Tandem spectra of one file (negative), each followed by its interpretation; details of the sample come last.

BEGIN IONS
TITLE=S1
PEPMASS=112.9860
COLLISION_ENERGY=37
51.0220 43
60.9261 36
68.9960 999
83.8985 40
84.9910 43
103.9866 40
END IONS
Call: C2F3O2-; most likely C2HF3O2 as [M-H]-. No structure assigned. A better scan would help confirm this. Confidence 0.93. Retention 27.6 min.
Fragment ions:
- 68.9960 = CF3- loss of CO2
- 84.9910 = CF3O- loss of CO
Candidates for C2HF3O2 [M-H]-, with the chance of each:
- Trifluoroacetic acid, O=C(O)C(F)(F)F 44%
- 2,2-difluoro-2-hydroxyacetyl fluoride, O=C(F)C(O)(F)F 19%
- none of these 37%

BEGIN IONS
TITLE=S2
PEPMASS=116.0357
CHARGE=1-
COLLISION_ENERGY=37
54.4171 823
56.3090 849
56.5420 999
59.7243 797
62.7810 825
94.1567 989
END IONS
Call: Ion formula probably C4H6NO3-. A better scan would help confirm this. Some main peaks are unassigned, so the spectrum may be mixed. Retention 27.6 min.

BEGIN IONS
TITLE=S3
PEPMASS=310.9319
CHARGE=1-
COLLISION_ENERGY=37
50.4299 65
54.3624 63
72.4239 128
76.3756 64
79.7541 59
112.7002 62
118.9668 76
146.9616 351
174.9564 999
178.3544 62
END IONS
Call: Reads as inorganic or metal-containing ion. Confidence 0.80. Retention 27.7 min.

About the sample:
Organism or sample type: Mus musculus
MS platform: Thermo Q Exactive Plus Orbitrap
Time: 60 min after glutamine
Treatment: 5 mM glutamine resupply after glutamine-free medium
Genotype: wild type
Material: primary hepatocytes
This injection: chromatography: Other; HILICpak VT50 2D column (150 mm x 2.0 mm, 5 µm particle size, Shodex, Japan)
Data set: GLS2KO vs WT mouse hepatocytes
